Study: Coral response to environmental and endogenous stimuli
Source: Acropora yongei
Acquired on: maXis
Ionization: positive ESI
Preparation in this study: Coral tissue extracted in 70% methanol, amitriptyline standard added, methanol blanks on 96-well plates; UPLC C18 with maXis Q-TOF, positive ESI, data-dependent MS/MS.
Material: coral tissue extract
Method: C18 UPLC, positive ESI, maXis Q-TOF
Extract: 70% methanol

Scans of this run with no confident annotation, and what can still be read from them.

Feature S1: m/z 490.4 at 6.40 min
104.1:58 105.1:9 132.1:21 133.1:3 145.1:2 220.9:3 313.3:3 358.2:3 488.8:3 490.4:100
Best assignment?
[M+H]+ of C26H51NO7; a weak lead is LDGCC 16:0, CCCCCCCCCCCCCCCC(=O)OCC(O)COC(OCC[N+](C)(C)C)C(=O)[O-] or something close to it. This scan alone may not settle the call.
Candidates, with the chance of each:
  LDGCC 16:0, CCCCCCCCCCCCCCCC(=O)OCC(O)COC(OCC[N+](C)(C)C)C(=O)O as [M]+: 12%
  LDGCC 16:0, CCCCCCCCCCCCCCCC(=O)OCC(O)COC(OCC[N+](C)(C)C)C(=O)[O-] as [M+H]+: 10%
  something else: 78%

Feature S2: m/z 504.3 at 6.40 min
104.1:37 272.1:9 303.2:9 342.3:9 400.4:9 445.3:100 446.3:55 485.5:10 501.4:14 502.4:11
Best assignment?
A weak lead: LPC O-16:0, C24H52NO6P, [M+Na]+. This scan alone may not settle the call.

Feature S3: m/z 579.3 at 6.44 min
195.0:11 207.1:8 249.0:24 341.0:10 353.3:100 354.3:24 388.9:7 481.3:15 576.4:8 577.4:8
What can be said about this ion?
A weak lead: SQMG 16:0, C25H48O11S, [M+Na]+. This scan alone may not settle the call.

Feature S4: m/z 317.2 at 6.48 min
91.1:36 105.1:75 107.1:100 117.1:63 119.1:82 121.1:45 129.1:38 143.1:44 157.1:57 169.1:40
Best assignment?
Ion formula probably C20H29O3+. This scan alone may not settle the call.

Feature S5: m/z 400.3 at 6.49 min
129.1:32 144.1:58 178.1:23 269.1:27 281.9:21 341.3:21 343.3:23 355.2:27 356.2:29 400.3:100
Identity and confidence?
Ion formula probably C23H46NO4+. This scan alone may not settle the call.

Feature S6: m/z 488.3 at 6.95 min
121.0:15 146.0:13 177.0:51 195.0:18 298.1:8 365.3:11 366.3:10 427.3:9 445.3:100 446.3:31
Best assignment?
A weak lead: LPE O-18:1, C23H48NO6P, [M+Na]+.

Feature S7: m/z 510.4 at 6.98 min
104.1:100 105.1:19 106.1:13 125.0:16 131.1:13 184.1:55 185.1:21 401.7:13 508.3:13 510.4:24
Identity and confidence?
Assigned ions: 125.0 C2H6O4P+, 104.1 C5H14NO+. Ion formula probably C26H57NO6P+.

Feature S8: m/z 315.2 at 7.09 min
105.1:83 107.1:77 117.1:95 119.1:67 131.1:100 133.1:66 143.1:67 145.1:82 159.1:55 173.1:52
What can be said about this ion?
Ion formula probably C21H31O2+. This scan alone may not settle the call.
